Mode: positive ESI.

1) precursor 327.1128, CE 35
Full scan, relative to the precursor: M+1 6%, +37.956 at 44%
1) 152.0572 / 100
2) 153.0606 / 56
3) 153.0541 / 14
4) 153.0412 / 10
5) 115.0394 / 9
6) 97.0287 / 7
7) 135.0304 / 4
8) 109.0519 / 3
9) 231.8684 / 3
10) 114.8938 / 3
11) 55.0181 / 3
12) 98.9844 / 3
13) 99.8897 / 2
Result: Ion formula probably C12H16N5O6+. The selected precursor is its M+1 isotope peak. RT 2.8 min.

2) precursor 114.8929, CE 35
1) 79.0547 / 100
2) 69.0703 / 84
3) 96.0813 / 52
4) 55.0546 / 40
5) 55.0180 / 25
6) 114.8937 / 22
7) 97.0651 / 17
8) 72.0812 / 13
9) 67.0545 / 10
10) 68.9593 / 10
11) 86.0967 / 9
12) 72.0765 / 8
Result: Unassigned. RT 2.8 min.

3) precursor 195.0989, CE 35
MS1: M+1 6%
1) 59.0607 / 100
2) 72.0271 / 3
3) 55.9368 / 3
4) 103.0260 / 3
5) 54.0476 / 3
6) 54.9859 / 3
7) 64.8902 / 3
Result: No confident match or formula. RT 2.8 min.

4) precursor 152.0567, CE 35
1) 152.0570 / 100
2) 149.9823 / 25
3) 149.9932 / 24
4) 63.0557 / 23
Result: Ion formula probably C5H6N5O+. RT 2.8 min.

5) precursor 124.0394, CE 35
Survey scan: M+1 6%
1) 124.0398 / 100 = C6H6NO2+ precursor
2) 80.0499 / 34 = C5H6N+ (CO2 lost)
3) 96.0448 / 26 = C5H6NO+ (CO lost)
4) 78.0342 / 6 = C5H4N+ (CH2O2 lost)
5) 53.0389 / 4 = C4H5+ (C2HNO2 lost)
6) 103.9242 / 4
7) 65.9908 / 4
Result: Likely nicotinic acid, O=C(O)c1cccnc1 or a close isomer (C6H5NO2, [M+H]+). Class: Pyridines and derivatives. RT 2.8 min.
Possible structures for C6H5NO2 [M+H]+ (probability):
nicotinic acid, O=C(O)c1cccnc1: 47%
Isonicotinic acid, O=C(O)c1ccncc1: 7%
1,4-dihydrofuro[3,4-b]pyrrol-6-one, O=C1OCc2cc[nH]c21: 3%
not listed: 43%

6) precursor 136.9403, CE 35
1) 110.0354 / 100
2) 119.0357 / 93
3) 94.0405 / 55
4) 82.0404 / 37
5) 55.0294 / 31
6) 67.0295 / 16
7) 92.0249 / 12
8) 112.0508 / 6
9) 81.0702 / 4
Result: Not annotated. The spectrum may be mixed. RT 2.8 min.

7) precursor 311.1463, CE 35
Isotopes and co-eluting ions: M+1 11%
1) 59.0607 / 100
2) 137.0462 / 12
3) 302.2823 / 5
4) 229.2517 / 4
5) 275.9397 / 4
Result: Unassigned. RT 2.8 min.

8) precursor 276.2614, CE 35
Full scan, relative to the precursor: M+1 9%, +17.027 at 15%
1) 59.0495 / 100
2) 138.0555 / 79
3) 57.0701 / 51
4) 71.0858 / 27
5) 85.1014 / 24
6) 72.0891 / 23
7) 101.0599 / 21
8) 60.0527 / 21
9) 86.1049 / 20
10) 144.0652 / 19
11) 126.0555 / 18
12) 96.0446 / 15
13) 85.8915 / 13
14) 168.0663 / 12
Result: The ion is C16H35O3+. The selected precursor is its M+1 isotope peak. RT 2.8 min.

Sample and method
Species: Vibrio cholerae
Instrument: Thermo Fusion Orbitrap
Sample: strain: N16961 background; method: hilic pos; material: bacterial cells
Title: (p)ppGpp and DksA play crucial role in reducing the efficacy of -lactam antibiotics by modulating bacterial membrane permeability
